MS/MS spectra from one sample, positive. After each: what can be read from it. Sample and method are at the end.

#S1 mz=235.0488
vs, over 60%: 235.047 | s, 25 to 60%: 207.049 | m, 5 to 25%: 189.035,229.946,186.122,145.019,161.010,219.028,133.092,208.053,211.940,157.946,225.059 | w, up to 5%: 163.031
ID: Reads as metal adduct ion. A better scan would help confirm this. (p = 0.88). Eluted at 36 s.

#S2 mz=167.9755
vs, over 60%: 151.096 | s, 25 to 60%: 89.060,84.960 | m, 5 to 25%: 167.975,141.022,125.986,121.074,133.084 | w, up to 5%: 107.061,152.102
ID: Reads as inorganic or metal-containing ion. A better scan would help confirm this. (p = 0.78). Eluted at 45 s.

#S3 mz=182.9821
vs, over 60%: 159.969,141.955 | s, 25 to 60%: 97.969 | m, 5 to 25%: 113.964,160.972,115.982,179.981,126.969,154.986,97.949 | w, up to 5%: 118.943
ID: Reads as inorganic or metal-containing ion. (p = 0.80). Eluted at 70 s.

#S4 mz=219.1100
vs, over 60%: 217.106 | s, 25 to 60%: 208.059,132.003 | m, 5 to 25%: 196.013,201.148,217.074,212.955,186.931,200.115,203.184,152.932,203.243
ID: Best ion formula, uncertain: C10H16N2NaO2+. This ion alone may not settle the call. Eluted at 103 s.

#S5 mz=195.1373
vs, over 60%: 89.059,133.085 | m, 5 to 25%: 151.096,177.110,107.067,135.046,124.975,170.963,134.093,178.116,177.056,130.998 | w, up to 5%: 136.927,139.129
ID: Best ion formula, uncertain: C12H19O2+. Possibly formed in the source. Eluted at 108 s.

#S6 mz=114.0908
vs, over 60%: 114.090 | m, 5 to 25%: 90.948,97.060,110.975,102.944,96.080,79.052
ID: Likely formula C6H11NO ([M+H]+, ion C6H12NO+). Eluted at 117 s.

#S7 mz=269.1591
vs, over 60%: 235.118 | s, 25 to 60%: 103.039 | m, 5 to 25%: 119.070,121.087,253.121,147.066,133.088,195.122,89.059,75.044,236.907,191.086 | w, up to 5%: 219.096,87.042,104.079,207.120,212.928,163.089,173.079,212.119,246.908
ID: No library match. Ranked ion formulas (unconfirmed): C11H25O7+ (score 0.71, explains 56%). If right, neutral C11H24O7, [M+H]+. Under C11H25O7+: peaks explained: 235.118 C10H19O6+, 195.122 C8H19O5+, 147.066 C6H11O4+, 121.087 C5H13O3+, 119.070 C5H11O3+, 103.039 C4H7O3+, 89.059 C4H9O2+, 75.044 C3H7O2+. Eluted at 127 s.

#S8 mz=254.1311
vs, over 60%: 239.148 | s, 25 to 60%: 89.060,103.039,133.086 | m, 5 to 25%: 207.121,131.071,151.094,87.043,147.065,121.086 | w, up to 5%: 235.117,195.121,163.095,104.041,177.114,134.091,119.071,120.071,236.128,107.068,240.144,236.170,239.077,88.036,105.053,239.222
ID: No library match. No formula scored well. Eluted at 130 s.

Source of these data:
Sample origin: Homo sapiens
Acquired on: maXis
Study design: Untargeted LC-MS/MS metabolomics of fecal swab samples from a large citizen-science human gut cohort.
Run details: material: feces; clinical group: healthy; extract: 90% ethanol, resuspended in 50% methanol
Project: AmericanGut3K dataset
Tags: Fecal
